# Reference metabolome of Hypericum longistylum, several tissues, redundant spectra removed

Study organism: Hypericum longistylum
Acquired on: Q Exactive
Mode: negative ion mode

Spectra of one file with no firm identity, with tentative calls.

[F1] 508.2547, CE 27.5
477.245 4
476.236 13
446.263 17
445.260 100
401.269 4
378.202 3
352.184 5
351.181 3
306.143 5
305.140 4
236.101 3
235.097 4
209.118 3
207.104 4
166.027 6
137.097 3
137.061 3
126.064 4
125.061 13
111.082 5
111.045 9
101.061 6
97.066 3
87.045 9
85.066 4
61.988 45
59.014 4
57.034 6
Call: By mass alone: 125.061 C7H9O2-, 111.082 C7H11O-, 111.045 C6H7O2-, 101.061 C5H9O2-, 87.045 C4H7O2-, 57.034 C3H5O-.

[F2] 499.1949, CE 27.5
499.194 9 precursor
302.169 10
301.166 100 C15H25O6-
227.129 6 C12H19O4-
209.119 3
191.056 3
184.142 7
183.139 94 C11H19O2-
165.129 5 C11H17O-
121.030 6 C7H5O2-
89.024 2
88.988 6 C2HO4-
61.988 39
59.014 11 C2H3O2-
Call: Best ion formula, uncertain: C21H36ClO11-.

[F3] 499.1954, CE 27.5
499.192 7 precursor
302.170 9
301.166 100 C15H25O6-
227.129 5 C12H19O4-
209.118 3
184.143 7
183.139 90 C11H19O2-
165.129 5 C11H17O-
89.024 2
71.014 2
61.988 27
59.014 8 C2H3O2-
Call: Best ion formula, uncertain: C21H36ClO11-.

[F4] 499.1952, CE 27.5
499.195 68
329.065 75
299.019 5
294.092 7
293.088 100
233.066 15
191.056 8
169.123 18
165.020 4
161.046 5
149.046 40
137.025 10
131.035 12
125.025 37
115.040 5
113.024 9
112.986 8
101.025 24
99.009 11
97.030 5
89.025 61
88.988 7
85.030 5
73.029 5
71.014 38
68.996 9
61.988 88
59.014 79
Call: By mass alone: 149.046 C5H9O5-, 131.035 C5H7O4-, 125.025 C6H5O3-, 113.024 C5H5O3-, 101.025 C4H5O3-, 99.009 C4H3O3-, 89.025 C3H5O3-, 73.029 C3H5O2-, 71.014 C3H3O2-, 59.014 C2H3O2-. Commonly read as 89.025 (lactate), though other structures fit.

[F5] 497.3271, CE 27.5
497.327 100 precursor
428.256 2
410.246 1
396.227 1
395.223 8 C25H31O4-
385.202 8 C23H29O5-
372.227 6
371.223 35 C23H31O4-
367.191 2 C23H27O4-
327.233 1
327.159 1
303.161 2 C18H23O4-
302.148 2
301.145 9 C18H21O4-
289.146 2 C17H21O4-
287.129 1
285.113 1
276.136 2
275.129 7 C16H19O4-
259.097 1
247.097 1
234.087 1
233.082 8 C13H13O4-
221.081 1
208.074 3
152.012 1
125.061 6 C7H9O2-
57.034 2 C3H5O-
Call: Best ion formula, uncertain: C31H45O5-.

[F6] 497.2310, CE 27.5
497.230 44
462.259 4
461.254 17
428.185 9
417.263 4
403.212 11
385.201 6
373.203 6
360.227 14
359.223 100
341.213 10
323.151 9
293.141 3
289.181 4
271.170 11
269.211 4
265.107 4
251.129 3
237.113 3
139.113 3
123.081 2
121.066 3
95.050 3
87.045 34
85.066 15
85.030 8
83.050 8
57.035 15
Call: Precursor loses HCl to 461.254. By mass alone: 87.045 C4H7O2-, 85.066 C5H9O-, 85.030 C4H5O2-, 83.050 C5H7O-, 57.035 C3H5O-.

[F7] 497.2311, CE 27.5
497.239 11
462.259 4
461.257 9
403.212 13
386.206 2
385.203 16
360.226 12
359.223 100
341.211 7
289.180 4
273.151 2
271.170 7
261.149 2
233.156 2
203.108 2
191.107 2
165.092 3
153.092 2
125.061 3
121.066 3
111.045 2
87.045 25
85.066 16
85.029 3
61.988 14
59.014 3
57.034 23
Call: Tentative formulas, best first: C24H37N2O7S-, score 0.15. By mass alone: 87.045 C4H7O2-, 85.066 C5H9O-, 57.034 C3H5O-.

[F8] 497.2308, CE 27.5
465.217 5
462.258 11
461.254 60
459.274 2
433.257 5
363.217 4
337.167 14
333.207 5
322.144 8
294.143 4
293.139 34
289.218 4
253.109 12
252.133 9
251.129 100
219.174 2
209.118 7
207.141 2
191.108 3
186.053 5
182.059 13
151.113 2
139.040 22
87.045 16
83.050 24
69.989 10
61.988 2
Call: Precursor loses HCl to 461.254. By mass alone: 139.040 C7H7O3-, 87.045 C4H7O2-, 83.050 C5H7O-.

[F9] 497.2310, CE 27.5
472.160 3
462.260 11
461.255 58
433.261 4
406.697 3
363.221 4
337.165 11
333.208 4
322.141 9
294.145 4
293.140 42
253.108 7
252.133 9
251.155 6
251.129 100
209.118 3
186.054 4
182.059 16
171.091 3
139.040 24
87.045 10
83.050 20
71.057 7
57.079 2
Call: Precursor loses HCl to 461.255. By mass alone: 139.040 C7H7O3-, 87.045 C4H7O2-, 83.050 C5H7O-.

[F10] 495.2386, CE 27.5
495.238 48 precursor
464.216 19
463.212 100 C28H31O6- loss of CH4O
419.225 2
403.191 5 C26H27O4- loss of C3H8O3
395.185 4
377.213 3
313.109 2
255.068 2
227.072 5 C14H11O3-
225.092 10 C15H13O2-
183.083 3
145.067 3
145.030 34 C9H5O2-
121.031 2
119.051 5 C8H7O-
97.067 3
57.035 2
Call: Best ion formula, uncertain: C29H35O7-.
Chance of each structure for C29H36O7 [M-H]-: C=CC(C)(C)c1c(O)cc(O)c2c1OC13CC4C(C(OC)C1C2=O)C(CC=C(C)C)(OC4(C)C)C3=O, p=14%; none of these, p=86%

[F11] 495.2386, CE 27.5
495.237 79 precursor
477.225 5
409.166 19 C24H25O6- loss of C5H10O
406.174 5
405.171 26 C25H25O5- loss of C4H10O2
337.143 13
314.112 11
313.108 100 C18H17O5-
293.138 7
285.113 7 C17H17O4-
269.117 6
269.081 17
268.074 7
267.066 8 C16H11O4-
255.066 25 C15H11O4-
253.108 16 C13H17O5-
240.079 7
229.051 8 C13H9O4-
225.055 5
209.117 5
177.019 5 C9H5O4-
157.066 12 C11H9O-
145.030 27 C9H5O2-
135.045 14 C8H7O2-
121.030 52 C7H5O2-
119.051 6 C8H7O-
111.045 6 C6H7O2-
57.034 6 C3H5O-
Call: Best ion formula, uncertain: C29H35O7-.

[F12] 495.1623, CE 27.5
495.162 12 precursor
451.172 7 C21H27N2O9- loss of CO2
433.114 8 C21H21O10- loss of CH6N2O
272.112 11
271.109 100 C15H15N2O3-
269.046 3
253.098 4 C15H13N2O2-
243.113 2
238.075 2
213.066 2
209.118 5 C12H17O3-
178.999 4
162.056 5 C9H8NO2-
152.012 4
136.077 13 C8H10NO-
119.035 4
113.025 4
108.046 9 C6H6NO-
101.025 6 C4H5O3-
96.960 3
89.025 9 C3H5O3-
85.030 2
71.014 13 C3H3O2-
61.988 28
59.014 20 C2H3O2-
Call: Best ion formula, uncertain: C22H27N2O11-.

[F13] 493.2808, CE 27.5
493.281 79 precursor
462.258 18
461.254 100 C26H37O7- loss of CH4O
417.266 7 C25H37O5- loss of C2H4O3
393.228 3
375.255 6 C23H35O4-
361.166 3
359.224 3
293.212 3
235.098 4
207.103 9 C12H15O3-
205.123 4
125.095 5
125.069 3
125.058 16
111.043 3
101.059 4
99.079 6
97.064 7
57.036 3
57.033 3
Call: C27H41O8-; most likely C27H42O8 as [M-H]-. No structure assigned.

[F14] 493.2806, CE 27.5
493.281 77 precursor
462.258 17
461.255 100 C26H37O7- loss of CH4O
417.267 5 C25H37O5- loss of C2H4O3
393.227 4
375.254 5 C23H35O4-
361.165 3
359.222 2
235.097 5 C13H15O4-
207.103 6 C12H15O3-
205.124 6 C13H17O2-
125.096 9
125.059 17
101.059 2
99.080 4
97.065 9
57.033 3
Call: C27H41O8-; most likely C27H42O8 as [M-H]-. No structure assigned.

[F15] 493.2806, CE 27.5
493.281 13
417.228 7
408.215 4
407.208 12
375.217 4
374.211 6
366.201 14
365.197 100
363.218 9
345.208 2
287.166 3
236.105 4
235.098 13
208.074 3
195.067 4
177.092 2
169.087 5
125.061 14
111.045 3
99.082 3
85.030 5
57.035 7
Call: Tentative formulas, best first: C27H41O8-, score 0.88. Top candidate: [M-H]- of C27H42O8. If C27H41O8-: assigned ions: 417.228 C24H33O6-, 407.208 C22H31O7-, 375.217 C22H31O5-, 365.197 C20H29O6-, 363.218 C21H31O5-, 235.098 C13H15O4-, 195.067 C10H11O4-, 169.087 C9H13O3-, 125.061 C7H9O2-, 85.030 C4H5O2-, 57.035 C3H5O-.

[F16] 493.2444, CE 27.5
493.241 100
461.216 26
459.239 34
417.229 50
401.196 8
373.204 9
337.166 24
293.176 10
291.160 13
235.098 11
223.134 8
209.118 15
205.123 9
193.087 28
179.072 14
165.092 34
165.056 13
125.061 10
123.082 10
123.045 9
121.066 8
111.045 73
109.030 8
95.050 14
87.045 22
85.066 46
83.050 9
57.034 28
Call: Tentative formulas, best first: C26H37O9-, score 0.90. Top candidate: [M-H]- of C26H38O9. If C26H37O9-: fragment formulas: 417.229 C24H33O6-, 373.204 C22H29O5-, 337.166 C18H25O6-, 293.176 C17H25O4-, 291.160 C17H23O4-, 235.098 C13H15O4-, 223.134 C13H19O3-, 209.118 C12H17O3-, 205.123 C13H17O2-, 193.087 C11H13O3-, 179.072 C10H11O3-, 165.092 C10H13O2-, 165.056 C9H9O3-, 125.061 C7H9O2-, 123.082 C8H11O-, 123.045 C7H7O2-, 121.066 C8H9O-, 111.045 C6H7O2-, 109.030 C6H5O2-, 95.050 C6H7O-, 87.045 C4H7O2-, 85.066 C5H9O-, 83.050 C5H7O-, 57.034 C3H5O-.

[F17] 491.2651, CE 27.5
491.259 39
420.215 19 C23H32O7-•
415.212 7 C24H31O6- loss of C3H8O2
401.198 15 C23H29O6- loss of C4H10O2
388.221 13
387.218 27 C23H31O5-
374.206 17
373.202 100 C22H29O5-
371.224 5 C23H31O4-
360.226 6
359.223 32 C22H31O4-
359.185 14
315.161 5 C19H23O4-
289.144 8 C17H21O4-
278.150 8
277.145 12 C16H21O4-
263.129 5 C15H19O4-
249.113 12 C14H17O4-
236.104 7
235.098 37 C13H15O4-
209.082 8 C11H13O4-
180.043 7
125.061 24 C7H9O2-
101.061 5 C5H9O2-
99.081 5 C6H11O-
70.878 5
61.988 8
57.035 5 C3H5O-
Call: Best ion formula, uncertain: C27H39O8-.

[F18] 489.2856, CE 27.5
489.286 44 precursor
458.263 12
457.259 51 C27H37O6- loss of CH4O
388.222 16
387.218 97 C23H31O5-
374.206 14
373.202 100 C22H29O5-
355.192 4
345.207 9 C21H29O4-
318.148 11 C18H22O5-•
305.135 4
304.131 31
303.124 65 C17H19O5-
285.113 4 C17H17O4-
276.136 14 C16H20O4-•
275.129 20 C16H19O4-
179.035 7 C9H7O4-
167.108 4 C10H15O2-
166.027 10 C8H6O4-•
165.020 5 C8H5O4-
151.040 4
150.033 4
138.032 3
137.025 68 C7H5O3-
135.082 14 C9H11O-
124.017 3
102.064 3
101.061 71 C5H9O2-
Call: Best ion formula, uncertain: C28H41O7-.
Chance of each structure for C28H42O7 [M-H]-: Drevogenin A, CC(=O)OC1C2C(CC=C3CC(O)CCC32C)C2(O)CCC(C(C)=O)C2(C)C1OC(=O)CC(C)C, p=14%; none of these, p=86%

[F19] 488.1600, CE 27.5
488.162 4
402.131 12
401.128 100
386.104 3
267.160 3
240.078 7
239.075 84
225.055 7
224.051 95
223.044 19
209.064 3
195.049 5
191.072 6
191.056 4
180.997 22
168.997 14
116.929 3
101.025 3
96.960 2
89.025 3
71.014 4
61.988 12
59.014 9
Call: By mass alone: 59.014 C2H3O2-.
